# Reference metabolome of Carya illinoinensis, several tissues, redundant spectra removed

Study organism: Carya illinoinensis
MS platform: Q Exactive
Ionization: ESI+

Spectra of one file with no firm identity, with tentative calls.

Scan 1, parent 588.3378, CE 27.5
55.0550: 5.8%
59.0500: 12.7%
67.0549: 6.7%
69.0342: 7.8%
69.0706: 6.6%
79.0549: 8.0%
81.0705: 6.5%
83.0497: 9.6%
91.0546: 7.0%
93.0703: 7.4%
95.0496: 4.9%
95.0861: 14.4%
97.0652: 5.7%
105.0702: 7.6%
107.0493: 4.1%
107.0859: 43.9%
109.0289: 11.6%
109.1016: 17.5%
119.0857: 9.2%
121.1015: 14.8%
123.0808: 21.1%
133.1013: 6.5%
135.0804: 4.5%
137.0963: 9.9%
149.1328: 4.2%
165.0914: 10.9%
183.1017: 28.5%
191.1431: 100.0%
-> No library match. Formula candidates: C29H50NO11+ (77% of fragment height). If C29H50NO11+: fragment formulas: 191.1431 C13H19O+, 183.1017 C10H15O3+, 165.0914 C10H13O2+, 149.1328 C11H17+, 137.0963 C9H13O+, 135.0804 C9H11O+, 133.1013 C10H13+, 123.0808 C8H11O+, 121.1015 C9H13+, 119.0857 C9H11+, 109.1016 C8H13+, 109.0289 C6H5O2+, 107.0859 C8H11+, 107.0493 C7H7O+, 105.0702 C8H9+, 97.0652 C6H9O+, 95.0861 C7H11+, 95.0496 C6H7O+, 93.0703 C7H9+, 91.0546 C7H7+, 83.0497 C5H7O+, 81.0705 C6H9+, 79.0549 C6H7+, 69.0706 C5H9+, 69.0342 C4H5O+, 67.0549 C5H7+, 59.0500 C3H7O+, 55.0550 C4H7+.

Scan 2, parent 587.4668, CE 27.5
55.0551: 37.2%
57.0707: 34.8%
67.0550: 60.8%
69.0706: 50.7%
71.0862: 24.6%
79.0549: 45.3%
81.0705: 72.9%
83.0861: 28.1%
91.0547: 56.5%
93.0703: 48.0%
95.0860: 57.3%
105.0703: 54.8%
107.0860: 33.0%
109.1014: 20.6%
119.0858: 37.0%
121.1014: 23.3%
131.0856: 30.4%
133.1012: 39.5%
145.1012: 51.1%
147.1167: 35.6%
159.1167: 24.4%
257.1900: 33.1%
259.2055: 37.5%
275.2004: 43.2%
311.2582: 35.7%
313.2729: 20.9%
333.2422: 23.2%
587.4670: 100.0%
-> Tentative composition C37H63O5+.
Peak assignments: 587.4670: C37H63O5+ (precursor); 333.2422: C21H33O3+; 311.2582: C19H35O3+; 275.2004: C18H27O2+; 259.2055: C18H27O+; 257.1900: C18H25O+; 159.1167: C12H15+; 147.1167: C11H15+; 145.1012: C11H13+; 133.1012: C10H13+; 131.0856: C10H11+; 121.1014: C9H13+; 119.0858: C9H11+; 109.1014: C8H13+; 107.0860: C8H11+; 105.0703: C8H9+; 95.0860: C7H11+; 93.0703: C7H9+; 91.0547: C7H7+; 83.0861: C6H11+; 81.0705: C6H9+; 79.0549: C6H7+; 71.0862: C5H11+; 69.0706: C5H9+; 67.0550: C5H7+; 57.0707: C4H9+; 55.0551: C4H7+

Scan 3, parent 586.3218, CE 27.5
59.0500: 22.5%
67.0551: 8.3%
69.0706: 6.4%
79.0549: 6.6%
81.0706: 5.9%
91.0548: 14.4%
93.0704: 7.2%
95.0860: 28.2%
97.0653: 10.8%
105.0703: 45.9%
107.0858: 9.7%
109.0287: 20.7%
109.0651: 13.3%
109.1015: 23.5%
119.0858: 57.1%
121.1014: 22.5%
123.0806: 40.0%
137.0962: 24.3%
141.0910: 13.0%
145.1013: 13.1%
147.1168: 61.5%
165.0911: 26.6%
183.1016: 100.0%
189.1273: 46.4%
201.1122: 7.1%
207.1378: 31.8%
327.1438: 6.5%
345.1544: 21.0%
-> Tentative composition C29H48NO11+. Estimated probability 0.55.
Peak assignments: 345.1544: C16H25O8+; 327.1438: C16H23O7+; 207.1378: C13H19O2+; 201.1122: C10H17O4+; 189.1273: C13H17O+; 183.1016: C10H15O3+; 165.0911: C10H13O2+; 147.1168: C11H15+; 145.1013: C11H13+; 141.0910: C8H13O2+; 137.0962: C9H13O+; 123.0806: C8H11O+; 121.1014: C9H13+; 119.0858: C9H11+; 109.1015: C8H13+; 109.0651: C7H9O+; 109.0287: C6H5O2+; 107.0858: C8H11+; 105.0703: C8H9+; 97.0653: C6H9O+; 95.0860: C7H11+; 93.0704: C7H9+; 91.0548: C7H7+; 81.0706: C6H9+; 79.0549: C6H7+; 69.0706: C5H9+; 67.0551: C5H7+; 59.0500: C3H7O+

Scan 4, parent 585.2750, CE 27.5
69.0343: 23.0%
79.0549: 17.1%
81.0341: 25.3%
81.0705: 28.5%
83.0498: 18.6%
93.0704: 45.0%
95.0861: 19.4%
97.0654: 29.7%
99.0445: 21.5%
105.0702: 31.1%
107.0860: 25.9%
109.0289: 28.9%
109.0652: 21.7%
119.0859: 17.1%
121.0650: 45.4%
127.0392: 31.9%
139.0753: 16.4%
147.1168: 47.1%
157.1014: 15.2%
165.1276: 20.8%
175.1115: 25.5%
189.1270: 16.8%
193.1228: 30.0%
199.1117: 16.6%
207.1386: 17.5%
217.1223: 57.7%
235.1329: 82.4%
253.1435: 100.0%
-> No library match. Formula candidates: C25H45O15+ (83% of fragment height); C38H37N2O4+ (83% of fragment height). The first would be C25H44O15 as [M+H]+. If C25H45O15+: fragments: 253.1435 C14H21O4+, 235.1329 C14H19O3+, 217.1223 C14H17O2+, 207.1386 C13H19O2+, 199.1117 C14H15O+, 193.1228 C12H17O2+, 189.1270 C13H17O+, 175.1115 C12H15O+, 165.1276 C11H17O+, 157.1014 C12H13+, 147.1168 C11H15+, 139.0753 C8H11O2+, 127.0392 C6H7O3+, 121.0650 C8H9O+, 119.0859 C9H11+, 109.0652 C7H9O+, 109.0289 C6H5O2+, 107.0860 C8H11+, 105.0702 C8H9+, 99.0445 C5H7O2+, 97.0654 C6H9O+, 95.0861 C7H11+, 93.0704 C7H9+, 83.0498 C5H7O+, 81.0705 C6H9+, 81.0341 C5H5O+, 79.0549 C6H7+, 69.0343 C4H5O+.

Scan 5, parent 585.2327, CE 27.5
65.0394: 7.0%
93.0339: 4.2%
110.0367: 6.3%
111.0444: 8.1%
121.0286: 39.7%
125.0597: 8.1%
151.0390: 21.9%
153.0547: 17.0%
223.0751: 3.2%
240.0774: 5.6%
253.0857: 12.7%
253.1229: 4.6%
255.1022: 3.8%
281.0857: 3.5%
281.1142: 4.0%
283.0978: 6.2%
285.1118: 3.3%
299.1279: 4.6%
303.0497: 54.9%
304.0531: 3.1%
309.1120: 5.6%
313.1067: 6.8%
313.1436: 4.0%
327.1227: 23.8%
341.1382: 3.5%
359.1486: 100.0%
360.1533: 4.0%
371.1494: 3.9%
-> Likely formula C31H36O11 ([M+H]+, ion C31H37O11+). Estimated probability 0.79.
Peak assignments: 359.1486: C20H23O6+; 327.1227: C19H19O5+; 313.1436: C19H21O4+; 313.1067: C18H17O5+; 309.1120: C19H17O4+; 303.0497: C15H11O7+; 299.1279: C18H19O4+; 253.1229: C17H17O2+; 253.0857: C16H13O3+; 153.0547: C8H9O3+; 151.0390: C8H7O3+; 125.0597: C7H9O2+; 121.0286: C7H5O2+; 111.0444: C6H7O2+; 93.0339: C6H5O+; 65.0394: C5H5+
Possible structures for C31H36O11 [M+H]+ (probability): COc1cc(C(=O)C(CO)Oc2c(OC)cc(C3Oc4c(OC)cc(CCCO)cc4C3CO)cc2OC)ccc1O (in silico): 0.15; other: 0.85

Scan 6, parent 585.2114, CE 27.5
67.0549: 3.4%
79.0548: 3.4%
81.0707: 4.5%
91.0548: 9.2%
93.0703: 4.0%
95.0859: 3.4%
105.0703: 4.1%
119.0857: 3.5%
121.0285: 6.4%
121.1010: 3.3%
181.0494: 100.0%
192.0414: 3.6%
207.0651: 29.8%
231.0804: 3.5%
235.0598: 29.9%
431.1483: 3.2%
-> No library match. Formula candidates: C34H33O9+ (89% of fragment height). If C34H33O9+: main product ions: 235.0598 C12H11O5+, 207.0651 C11H11O4+, 181.0494 C9H9O4+, 121.0285 C7H5O2+, 105.0703 C8H9+, 93.0703 C7H9+, 91.0548 C7H7+, 81.0707 C6H9+.

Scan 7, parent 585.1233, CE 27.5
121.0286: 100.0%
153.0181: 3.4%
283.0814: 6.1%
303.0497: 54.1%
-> Tentatively quercetin 3-(6''-p-hydroxybenzoylgalactoside), O=C(OCC1OC(Oc2c(-c3ccc(O)c(O)c3)oc3cc(O)cc(O)c3c2=O)C(O)C(O)C1O)c1ccc(O)cc1 or a related isomer (C28H24O14, [M+H]+). Class: Flavonoids. Estimated probability 0.51.
Peak assignments: 303.0497: C15H11O7+; 283.0814: C13H15O7+; 121.0286: C7H5O2+
Possible structures for C28H24O14 [M+H]+ (probability): quercetin 3-(6''-p-hydroxybenzoylgalactoside), O=C(OCC1OC(Oc2c(-c3ccc(O)c(O)c3)oc3cc(O)cc(O)c3c2=O)C(O)C(O)C1O)c1ccc(O)cc1: 0.35; other: 0.65

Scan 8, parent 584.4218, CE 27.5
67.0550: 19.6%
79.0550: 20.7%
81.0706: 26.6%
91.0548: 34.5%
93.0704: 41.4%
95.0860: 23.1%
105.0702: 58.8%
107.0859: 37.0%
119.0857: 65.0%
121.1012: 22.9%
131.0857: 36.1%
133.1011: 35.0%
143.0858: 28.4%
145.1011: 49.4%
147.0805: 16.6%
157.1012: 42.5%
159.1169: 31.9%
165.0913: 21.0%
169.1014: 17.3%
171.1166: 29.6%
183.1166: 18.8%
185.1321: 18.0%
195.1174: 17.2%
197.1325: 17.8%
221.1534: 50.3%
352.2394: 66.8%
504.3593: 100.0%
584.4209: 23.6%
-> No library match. No confident formula. Fragments with one fitting formula: 171.1166 C13H15+, 169.1014 C13H13+, 165.0913 C10H13O2+, 159.1169 C12H15+, 157.1012 C12H13+, 145.1011 C11H13+, 143.0858 C11H11+, 133.1011 C10H13+, 131.0857 C10H11+, 121.1012 C9H13+, 119.0857 C9H11+, 107.0859 C8H11+, 105.0702 C8H9+, 95.0860 C7H11+, 93.0704 C7H9+, 91.0548 C7H7+. Commonly read as 91.0548 (benzyl or tropylium), though other structures fit.
